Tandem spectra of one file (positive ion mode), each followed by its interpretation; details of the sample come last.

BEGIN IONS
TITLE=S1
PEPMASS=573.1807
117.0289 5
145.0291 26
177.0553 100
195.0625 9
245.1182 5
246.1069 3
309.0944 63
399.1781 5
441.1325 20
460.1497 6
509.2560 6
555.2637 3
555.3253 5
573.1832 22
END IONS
Ion formula probably C25H33O15+. RT = 670 s.
Annotated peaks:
  m/z 145.0291 C9H5O2+
  m/z 177.0553 C10H9O3+
  m/z 245.1182 C15H17O3+
  m/z 573.1832 C25H33O15+ precursor

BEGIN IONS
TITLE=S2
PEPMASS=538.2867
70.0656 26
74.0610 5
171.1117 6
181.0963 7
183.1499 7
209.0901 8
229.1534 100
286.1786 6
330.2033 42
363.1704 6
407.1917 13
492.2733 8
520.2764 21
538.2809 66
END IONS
Mass differences fit H2O to 520.2764. Small ions: 74.0610 C3H8NO+, 70.0656 C4H8N+. No formula scored well. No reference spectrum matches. RT = 673 s

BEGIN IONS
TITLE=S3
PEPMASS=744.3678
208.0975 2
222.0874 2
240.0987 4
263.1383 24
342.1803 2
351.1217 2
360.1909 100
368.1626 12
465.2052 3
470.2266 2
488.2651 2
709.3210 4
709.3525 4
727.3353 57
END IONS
Likely formula C34H49N9O10 ([M+H]+, ion C34H50N9O10+). RT = 675 s.
Chance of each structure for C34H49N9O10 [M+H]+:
  NC(=O)CCC(N)C(=O)NC(CCC(N)=O)C(=O)NC(CCC(N)=O)C(=O)N1CCCC1C(=O)N1CCCC1C(=O)NC(Cc1ccccc1)C(=O)O (0.15)
  NC(=O)CCC(N)C(=O)NC(CCC(N)=O)C(=O)NC(CCC(N)=O)C(=O)N1CCCC1C(=O)NC(Cc1ccccc1)C(=O)N1CCCC1C(=O)O (0.04)
  other (0.81)

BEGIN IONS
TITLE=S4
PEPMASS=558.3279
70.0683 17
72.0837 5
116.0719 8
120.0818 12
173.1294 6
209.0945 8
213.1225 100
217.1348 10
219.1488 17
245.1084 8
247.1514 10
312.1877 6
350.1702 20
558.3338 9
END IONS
Likely formula C29H43N5O6 ([M+H]+, ion C29H44N5O6+). RT = 674 s.
Chance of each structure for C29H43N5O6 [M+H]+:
  CC(C)C(NC(=O)C(N)Cc1ccccc1)C(=O)NC(C(=O)N1CCCC1C(=O)N1CCCC1C(=O)O)C(C)C (in silico) (0.16)
  other (0.84)
Annotated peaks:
  m/z 116.0719 C5H10NO2+
  m/z 120.0818 C8H10N+
  m/z 173.1294 C8H17N2O2+
  m/z 217.1348 C13H17N2O+
  m/z 219.1488 C13H19N2O+
  m/z 245.1084 C17H13N2+
  m/z 312.1877 C10H26N5O6+
  m/z 350.1702 C17H24N3O5+
  m/z 558.3338 C29H44N5O6+ precursor

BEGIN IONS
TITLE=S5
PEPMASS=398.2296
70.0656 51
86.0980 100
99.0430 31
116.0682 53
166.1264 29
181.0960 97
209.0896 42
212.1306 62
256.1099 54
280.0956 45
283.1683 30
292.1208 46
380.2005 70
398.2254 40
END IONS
Small ions: 70.0656 C4H8N+. No formula scored well. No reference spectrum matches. RT = 677 s

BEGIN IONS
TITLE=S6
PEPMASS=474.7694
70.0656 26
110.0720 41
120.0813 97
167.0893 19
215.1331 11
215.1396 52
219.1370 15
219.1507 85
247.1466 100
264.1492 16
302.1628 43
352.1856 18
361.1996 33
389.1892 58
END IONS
Small ions: 120.0813 C8H10N+, 70.0656 C4H8N+. No formula scored well. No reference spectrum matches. RT = 675 s

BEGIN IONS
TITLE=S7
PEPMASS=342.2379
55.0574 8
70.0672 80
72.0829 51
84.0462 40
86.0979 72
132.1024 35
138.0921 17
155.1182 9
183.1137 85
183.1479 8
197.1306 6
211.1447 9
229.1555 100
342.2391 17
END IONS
Composition C17H32N3O4+; not identified further. This scan alone may not settle the call. RT = 666 s

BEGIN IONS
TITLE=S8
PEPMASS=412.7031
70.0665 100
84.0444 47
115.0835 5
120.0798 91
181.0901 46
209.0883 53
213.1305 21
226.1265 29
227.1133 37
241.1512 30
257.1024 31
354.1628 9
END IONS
Small ions: 84.0444 C4H6NO+, 70.0665 C4H8N+. No formula scored well. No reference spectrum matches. RT = 676 s

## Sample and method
Source given for the study: vinegar
MS platform: Agilent 5977B,  TripleTOF5600
Material: commercial vinegar
Title: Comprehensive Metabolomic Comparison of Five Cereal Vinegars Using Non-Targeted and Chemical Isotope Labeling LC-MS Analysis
